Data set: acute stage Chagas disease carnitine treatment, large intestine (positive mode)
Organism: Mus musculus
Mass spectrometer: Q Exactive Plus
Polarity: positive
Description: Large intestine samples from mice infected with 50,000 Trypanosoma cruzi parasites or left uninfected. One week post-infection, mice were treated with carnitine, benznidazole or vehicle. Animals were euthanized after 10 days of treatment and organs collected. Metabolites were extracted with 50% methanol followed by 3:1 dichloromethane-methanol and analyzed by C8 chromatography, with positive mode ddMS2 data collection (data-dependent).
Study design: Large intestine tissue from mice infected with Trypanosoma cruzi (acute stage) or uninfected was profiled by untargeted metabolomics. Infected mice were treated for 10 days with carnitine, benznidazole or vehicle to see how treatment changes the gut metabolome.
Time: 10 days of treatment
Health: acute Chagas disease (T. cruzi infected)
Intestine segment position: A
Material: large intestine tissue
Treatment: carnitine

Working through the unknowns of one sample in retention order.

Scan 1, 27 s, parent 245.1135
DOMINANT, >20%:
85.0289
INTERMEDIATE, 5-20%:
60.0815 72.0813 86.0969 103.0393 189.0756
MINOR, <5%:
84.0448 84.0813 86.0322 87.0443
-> Tentative composition C10H17N2O5+. This ion alone may not settle the call. Confidence 0.90.
Annotated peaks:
189.0756 C8H13O5+
103.0393 C4H7O3+
86.0969 C5H12N+
85.0289 C4H5O2+
84.0813 C5H10N+
72.0813 C4H10N+
60.0815 C3H10N+

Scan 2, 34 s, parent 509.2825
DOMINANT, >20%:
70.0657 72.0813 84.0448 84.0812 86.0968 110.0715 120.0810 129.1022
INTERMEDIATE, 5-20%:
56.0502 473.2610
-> Neutral losses: 2 H2O to 473.2610. Low-mass fragments fit 120.0810 C8H10N+, 86.0968 C5H12N+, 84.0812 C5H10N+, 84.0448 C4H6NO+, 72.0813 C4H10N+, 70.0657 C4H8N+, 56.0502 C3H6N+. Tentative formulas, best first: C21H41N4O10+ (100% of fragment height). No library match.

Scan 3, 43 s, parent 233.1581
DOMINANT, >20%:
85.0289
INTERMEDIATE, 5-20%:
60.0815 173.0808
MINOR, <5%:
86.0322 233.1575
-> Composition C11H22NO4+; not identified further. Class: Fatty Acyls. The selected precursor is its M+1 isotope peak. Confidence 0.98.

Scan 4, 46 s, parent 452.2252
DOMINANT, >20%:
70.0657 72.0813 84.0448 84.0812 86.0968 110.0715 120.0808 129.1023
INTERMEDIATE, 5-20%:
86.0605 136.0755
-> Low-mass fragments fit 120.0808 C8H10N+, 86.0968 C5H12N+, 86.0605 C4H8NO+, 84.0812 C5H10N+, 84.0448 C4H6NO+, 72.0813 C4H10N+, 70.0657 C4H8N+. No formula scored well. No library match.

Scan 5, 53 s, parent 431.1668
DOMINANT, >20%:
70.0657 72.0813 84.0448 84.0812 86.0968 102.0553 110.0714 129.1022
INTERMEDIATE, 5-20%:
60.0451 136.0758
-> Low-mass fragments fit 102.0553 C4H8NO2+, 86.0968 C5H12N+, 84.0812 C5H10N+, 84.0448 C4H6NO+, 72.0813 C4H10N+, 70.0657 C4H8N+, 60.0451 C2H6NO+. Tentative formulas, best first: C18H27N2O10+ (92% of fragment height). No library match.

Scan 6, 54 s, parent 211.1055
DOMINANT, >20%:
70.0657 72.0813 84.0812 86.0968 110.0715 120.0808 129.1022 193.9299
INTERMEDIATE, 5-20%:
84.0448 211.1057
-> Tentative composition C8H16N2NaO3+. Confidence 0.69.
Annotated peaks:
211.1057 C8H16N2NaO3+ (precursor)
129.1022 C6H13N2O+
120.0808 C8H10N+
86.0968 C5H12N+
84.0812 C5H10N+
84.0448 C4H6NO+
72.0813 C4H10N+
70.0657 C4H8N+

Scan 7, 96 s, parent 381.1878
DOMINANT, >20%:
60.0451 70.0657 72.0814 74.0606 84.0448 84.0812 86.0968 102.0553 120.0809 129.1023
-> Low-mass fragments fit 120.0809 C8H10N+, 102.0553 C4H8NO2+, 86.0968 C5H12N+, 84.0812 C5H10N+, 84.0448 C4H6NO+, 74.0606 C3H8NO+, 72.0814 C4H10N+, 70.0657 C4H8N+, 60.0451 C2H6NO+. Tentative formulas, best first: C15H29N2O9+ (96% of fragment height). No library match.

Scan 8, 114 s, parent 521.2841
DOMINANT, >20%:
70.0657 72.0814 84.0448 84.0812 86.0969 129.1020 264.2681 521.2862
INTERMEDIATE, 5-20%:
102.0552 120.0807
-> Tentative composition C22H41N4O10+. This ion alone may not settle the call. Confidence 0.55.
Annotated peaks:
521.2862 C22H41N4O10+ (precursor)
264.2681 C18H34N+
129.1020 C6H13N2O+
120.0807 C8H10N+
102.0552 C4H8NO2+
86.0969 C5H12N+
84.0812 C5H10N+
84.0448 C4H6NO+
72.0814 C4H10N+
70.0657 C4H8N+

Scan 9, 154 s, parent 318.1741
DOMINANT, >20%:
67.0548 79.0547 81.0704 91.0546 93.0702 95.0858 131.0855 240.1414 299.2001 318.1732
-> Tentative formulas, best first: C15H28NO4S+ (95% of fragment height). The first would be C15H27NO4S as [M+H]+. Assuming C15H28NO4S+: assigned ions: 240.1414 C13H22NOS+, 131.0855 C10H11+, 95.0858 C7H11+, 93.0702 C7H9+, 91.0546 C7H7+, 81.0704 C6H9+, 79.0547 C6H7+, 67.0548 C5H7+. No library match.

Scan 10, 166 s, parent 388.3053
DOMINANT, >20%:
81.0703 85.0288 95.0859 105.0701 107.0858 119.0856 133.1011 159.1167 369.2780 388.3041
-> A weak lead: CAR 14:0;O, C21H41NO5, [M+H]+. A better scan would help confirm this. Confidence 0.53.
Annotated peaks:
388.3041 C21H42NO5+ (precursor)
159.1167 C12H15+
133.1011 C10H13+
119.0856 C9H11+
107.0858 C8H11+
105.0701 C8H9+
95.0859 C7H11+
85.0288 C4H5O2+
81.0703 C6H9+

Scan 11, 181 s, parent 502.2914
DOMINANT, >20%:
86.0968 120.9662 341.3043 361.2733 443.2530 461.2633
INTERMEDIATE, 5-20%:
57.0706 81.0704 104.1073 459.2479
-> Likely the lipid LPE 18:1 (C23H46NO7P, [M+Na]+). This ion alone may not settle the call. Confidence 0.77.
Annotated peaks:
461.2633 C21H43NaO7P+
459.2479 C21H41NaO7P+
443.2530 C21H41NaO6P+
361.2733 C21H38NaO3+
341.3043 C21H41O3+
104.1073 C5H14NO+
86.0968 C5H12N+
81.0704 C6H9+
57.0706 C4H9+

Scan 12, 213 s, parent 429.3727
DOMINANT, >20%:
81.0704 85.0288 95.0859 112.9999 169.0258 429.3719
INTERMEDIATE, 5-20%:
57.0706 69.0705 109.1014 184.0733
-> Low-mass fragments fit 109.1014 C8H13+, 95.0859 C7H11+, 85.0288 C4H5O2+, 81.0704 C6H9+, 69.0705 C5H9+, 57.0706 C4H9+. No formula scored well. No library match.

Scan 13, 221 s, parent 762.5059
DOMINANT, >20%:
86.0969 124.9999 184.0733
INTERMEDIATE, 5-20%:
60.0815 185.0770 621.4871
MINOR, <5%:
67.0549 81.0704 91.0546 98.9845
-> Tentative composition C41H74NNaO8P+. Class: Glycerophospholipids. This ion alone may not settle the call. Confidence 0.86.
Annotated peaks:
91.0546 C7H7+
86.0969 C5H12N+
67.0549 C5H7+
60.0815 C3H10N+

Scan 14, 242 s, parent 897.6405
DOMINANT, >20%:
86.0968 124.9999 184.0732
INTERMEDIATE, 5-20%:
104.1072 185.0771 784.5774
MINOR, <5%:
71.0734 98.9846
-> Low-mass fragments fit 104.1072 C5H14NO+, 86.0968 C5H12N+. No formula scored well. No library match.

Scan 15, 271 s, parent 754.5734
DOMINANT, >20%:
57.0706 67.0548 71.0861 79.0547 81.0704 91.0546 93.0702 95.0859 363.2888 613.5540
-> Neutral losses: C2H8NO4P to 613.5540. Low-mass fragments fit 95.0859 C7H11+, 93.0702 C7H9+, 91.0546 C7H7+, 81.0704 C6H9+, 79.0547 C6H7+, 71.0861 C5H11+, 67.0548 C5H7+, 57.0706 C4H9+. No formula scored well. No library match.

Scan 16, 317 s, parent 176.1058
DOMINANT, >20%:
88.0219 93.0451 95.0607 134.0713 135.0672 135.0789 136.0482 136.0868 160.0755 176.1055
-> Low-mass fragments fit 136.0868 C7H10N3+, 134.0713 C7H8N3+. No formula scored well. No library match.

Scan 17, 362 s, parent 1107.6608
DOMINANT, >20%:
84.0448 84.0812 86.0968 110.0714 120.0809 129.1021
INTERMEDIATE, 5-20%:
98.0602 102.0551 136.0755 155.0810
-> Low-mass fragments fit 120.0809 C8H10N+, 102.0551 C4H8NO2+, 86.0968 C5H12N+, 84.0812 C5H10N+, 84.0448 C4H6NO+. No formula scored well. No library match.

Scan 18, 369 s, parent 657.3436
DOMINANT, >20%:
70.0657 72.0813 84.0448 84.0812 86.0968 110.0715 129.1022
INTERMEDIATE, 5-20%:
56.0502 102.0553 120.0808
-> Low-mass fragments fit 120.0808 C8H10N+, 102.0553 C4H8NO2+, 86.0968 C5H12N+, 84.0812 C5H10N+, 84.0448 C4H6NO+, 72.0813 C4H10N+, 70.0657 C4H8N+, 56.0502 C3H6N+. No formula scored well. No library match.

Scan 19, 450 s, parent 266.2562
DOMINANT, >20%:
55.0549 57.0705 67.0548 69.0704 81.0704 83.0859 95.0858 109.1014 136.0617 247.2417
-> Low-mass fragments fit 57.0705 C4H9+, 55.0549 C4H7+. No formula scored well. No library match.
